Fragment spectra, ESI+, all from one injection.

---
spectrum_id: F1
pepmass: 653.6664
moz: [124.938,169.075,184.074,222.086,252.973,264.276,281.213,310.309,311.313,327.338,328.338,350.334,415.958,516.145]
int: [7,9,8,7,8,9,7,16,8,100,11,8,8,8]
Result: Best ion formula, uncertain: C40H85N4O2+. This scan alone may not settle the call. It comes off at 6.8 min.
Peak formulas, by exact mass: 327.338 = C20H43N2O+; 310.309 = C20H40NO+

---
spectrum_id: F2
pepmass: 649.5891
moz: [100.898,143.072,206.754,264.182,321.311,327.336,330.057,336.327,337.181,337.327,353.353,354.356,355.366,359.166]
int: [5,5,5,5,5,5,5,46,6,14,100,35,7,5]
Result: Best ion formula, uncertain: C40H77N2O4+. It comes off at 6.9 min.
Peak formulas, by exact mass: 355.366 = C22H47N2O+; 353.353 = C22H45N2O+; 336.327 = C22H42NO+; 327.336 = C20H43N2O+

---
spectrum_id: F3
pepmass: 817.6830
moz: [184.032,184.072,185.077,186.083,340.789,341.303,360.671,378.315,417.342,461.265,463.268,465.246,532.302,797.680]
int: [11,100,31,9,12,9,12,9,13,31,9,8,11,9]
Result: A weak lead: PC O-38:2, C46H90NO7P, [M+NH4]+. It comes off at 8.0 min.
Peak formulas, by exact mass: 341.303 = C21H41O3+; 184.072 = C5H15NO4P+

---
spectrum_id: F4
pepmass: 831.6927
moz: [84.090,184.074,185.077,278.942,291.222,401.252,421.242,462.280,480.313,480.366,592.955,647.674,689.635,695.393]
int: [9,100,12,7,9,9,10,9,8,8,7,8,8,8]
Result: Best ion formula, uncertain: C47H96N2O7P+. It comes off at 8.0 min.
Peak formulas, by exact mass: 647.674 = C44H87O2+; 184.074 = C5H15NO4P+

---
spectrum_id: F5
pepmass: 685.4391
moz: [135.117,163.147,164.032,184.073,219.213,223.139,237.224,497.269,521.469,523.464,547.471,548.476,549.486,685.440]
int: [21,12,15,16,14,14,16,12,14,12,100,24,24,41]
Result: By mass alone: 135.117 C10H15+. It comes off at 8.2 min.

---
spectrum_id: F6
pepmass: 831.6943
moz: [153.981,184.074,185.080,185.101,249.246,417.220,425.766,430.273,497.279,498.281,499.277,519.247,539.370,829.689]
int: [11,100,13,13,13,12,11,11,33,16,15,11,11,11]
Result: A weak lead: SM 42:0;O4, C47H97N2O8P, [M+H-H2O]+. It comes off at 8.3 min.

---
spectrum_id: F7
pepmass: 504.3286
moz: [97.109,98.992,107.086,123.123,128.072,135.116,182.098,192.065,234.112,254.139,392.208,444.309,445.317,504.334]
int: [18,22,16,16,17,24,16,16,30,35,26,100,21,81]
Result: Neutral losses: C2H4O2 to 444.309. By mass alone: 107.086 C8H11+. It comes off at 8.8 min.

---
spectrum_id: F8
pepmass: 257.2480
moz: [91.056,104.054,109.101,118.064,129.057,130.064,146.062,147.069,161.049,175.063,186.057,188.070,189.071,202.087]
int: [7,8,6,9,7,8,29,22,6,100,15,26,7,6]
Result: Best ion formula, uncertain: C16H33O2+. This scan alone may not settle the call. Some main peaks are unassigned, so the spectrum may be mixed. It comes off at 8.9 min.

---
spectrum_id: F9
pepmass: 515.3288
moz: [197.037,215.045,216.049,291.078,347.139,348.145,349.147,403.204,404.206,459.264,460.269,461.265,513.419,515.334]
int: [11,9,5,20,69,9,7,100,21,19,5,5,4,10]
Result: Ion C31H48O4P+, likely [M+H]+ of C31H47O4P; structure open. It comes off at 9.6 min.
Structure candidates for C31H47O4P [M+H]+, most likely first: CC(=O)CP(=O)(Oc1ccc(C(C)(C)C)cc1C(C)(C)C)Oc1ccc(C(C)(C)C)cc1C(C)(C)C (in silico) 0.06; CC(C)(C)c1cc2c(c(C(C)(C)C)c1)OP(=O)(O)Oc1c(cc(C(C)(C)C)cc1C(C)(C)C)CCC2 0.06; other 0.88
Peak formulas, by exact mass: 515.334 = C31H48O4P+ precursor; 459.264 = C27H40O4P+; 403.204 = C23H32O4P+; 347.139 = C19H24O4P+; 291.078 = C15H16O4P+

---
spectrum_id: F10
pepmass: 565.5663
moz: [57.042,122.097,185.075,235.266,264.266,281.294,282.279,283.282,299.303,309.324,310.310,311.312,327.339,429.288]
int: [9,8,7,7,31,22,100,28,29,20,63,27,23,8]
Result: Best ion formula, uncertain: C36H73N2O2+. It comes off at 10.8 min.
Structure candidates for C36H72N2O2 [M+H]+, most likely first: N-[2-(hexadecanoylamino)ethyl]octadecanamide, CCCCCCCCCCCCCCCCCC(=O)NCCNC(=O)CCCCCCCCCCCCCCC 0.26; N-[4-(hexadecanoylamino)butyl]hexadecanamide, CCCCCCCCCCCCCCCC(=O)NCCCCNC(=O)CCCCCCCCCCCCCCC 0.07; other 0.67
Peak formulas, by exact mass: 327.339 = C20H43N2O+; 310.310 = C20H40NO+; 309.324 = C20H41N2+; 282.279 = C18H36NO+; 281.294 = C18H37N2+; 122.097 = C8H12N+

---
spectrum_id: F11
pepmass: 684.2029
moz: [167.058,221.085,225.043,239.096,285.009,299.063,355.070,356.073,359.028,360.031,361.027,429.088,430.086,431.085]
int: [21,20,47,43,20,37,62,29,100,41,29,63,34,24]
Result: Likely siloxane background ion. This scan alone may not settle the call. It comes off at 11.1 min.

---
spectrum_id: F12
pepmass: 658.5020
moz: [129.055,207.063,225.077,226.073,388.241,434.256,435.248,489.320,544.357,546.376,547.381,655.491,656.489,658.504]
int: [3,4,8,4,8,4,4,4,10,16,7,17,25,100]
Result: Best ion formula, uncertain: C38H69NNaO6+. This ion alone may not settle the call. It comes off at 11.4 min.
Peak formulas, by exact mass: 658.504 = C38H69NNaO6+ precursor; 546.376 = C30H53NNaO6+; 544.357 = C30H51NNaO6+; 489.320 = C27H46NaO6+; 225.077 = C11H13O5+; 207.063 = C9H12NaO4+; 129.055 = C6H9O3+

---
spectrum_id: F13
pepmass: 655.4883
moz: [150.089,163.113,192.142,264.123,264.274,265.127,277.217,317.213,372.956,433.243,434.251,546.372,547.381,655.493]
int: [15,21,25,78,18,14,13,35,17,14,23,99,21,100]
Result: Best ion formula, uncertain: C39H68NaO6+. This spectrum alone may not be enough to confirm it. Some main peaks are unassigned, so the spectrum may be mixed. It comes off at 11.4 min.

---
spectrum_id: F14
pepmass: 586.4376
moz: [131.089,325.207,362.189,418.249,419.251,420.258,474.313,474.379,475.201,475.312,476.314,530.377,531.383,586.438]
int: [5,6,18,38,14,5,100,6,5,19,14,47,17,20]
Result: Ion C36H61NO3P+, likely [M+H]+ of C36H60NO3P; structure open. It comes off at 11.7 min.
Structure candidates for C36H60NO3P [M+H]+, most likely first: CCCCN(CCCC)P(=O)(Oc1ccc(C(C)(C)C)cc1C(C)(C)C)Oc1ccc(C(C)(C)C)cc1C(C)(C)C (in silico) 0.11; CC(C)(C)c1cc(C(C)(C)C)c(OP(N)(=O)Oc2c(C(C)(C)C)cc(C(C)(C)C)cc2C(C)(C)C)c(C(C)(C)C)c1 (in silico) 0.03; other 0.86
Peak formulas, by exact mass: 586.438 = C36H61NO3P+ precursor; 530.377 = C32H53NO3P+; 474.313 = C28H45NO3P+; 418.249 = C24H37NO3P+; 362.189 = C20H29NO3P+

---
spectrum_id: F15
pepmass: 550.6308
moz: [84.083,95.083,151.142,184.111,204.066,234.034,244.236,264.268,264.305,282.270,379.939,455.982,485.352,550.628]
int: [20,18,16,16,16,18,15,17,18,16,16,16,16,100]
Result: Best ion formula, uncertain: C38H80N+. This scan alone may not settle the call. Some main peaks are unassigned, so the spectrum may be mixed. It comes off at 12.5 min.

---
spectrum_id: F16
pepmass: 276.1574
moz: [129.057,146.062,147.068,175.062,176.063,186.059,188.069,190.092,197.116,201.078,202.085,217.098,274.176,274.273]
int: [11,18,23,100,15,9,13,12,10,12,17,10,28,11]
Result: Ion C16H22NO3+, likely [M+H]+ of C16H21NO3; structure open. This scan alone may not settle the call. It comes off at 12.6 min.
Structure candidates for C16H21NO3 [M+H]+, most likely first: 3-hydroxy-2-(7-hydroxyheptyl)-1H-quinolin-4-one, OCCCCCCCc1nc2ccccc2c(O)c1O (in silico) 0.09; CCCC(O)CCCc1nc2ccccc2c(O)c1O (in silico) 0.03; other 0.88
Peak formulas, by exact mass: 202.085 = C12H12NO2+; 197.116 = C11H17O3+; 188.069 = C11H10NO2+

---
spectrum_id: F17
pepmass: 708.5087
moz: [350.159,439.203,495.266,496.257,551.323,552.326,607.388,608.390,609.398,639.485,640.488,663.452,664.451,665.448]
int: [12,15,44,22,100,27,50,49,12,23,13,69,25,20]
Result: Tentative formulas, best first: C40H70NO9+ (score 0.11, explains 82%). Neutral losses: C2H7N to 663.452. It comes off at 12.8 min.

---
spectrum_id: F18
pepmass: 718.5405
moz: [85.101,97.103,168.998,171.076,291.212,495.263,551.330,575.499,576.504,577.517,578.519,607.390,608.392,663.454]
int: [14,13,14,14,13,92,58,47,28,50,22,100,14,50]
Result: Best ion formula, uncertain: C39H77NO8P+. Some main peaks are unassigned, so the spectrum may be mixed. It comes off at 12.9 min.

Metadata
Organism listed for the study: Homo sapiens
Mass spectrometer: maXis
Study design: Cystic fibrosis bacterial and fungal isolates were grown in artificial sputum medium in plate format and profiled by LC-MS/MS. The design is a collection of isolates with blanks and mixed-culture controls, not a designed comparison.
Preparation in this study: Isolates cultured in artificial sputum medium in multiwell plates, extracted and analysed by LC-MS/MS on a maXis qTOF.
Medium: artificial sputum medium
Material: culture
Title: CF Strains ASM Media
MassIVE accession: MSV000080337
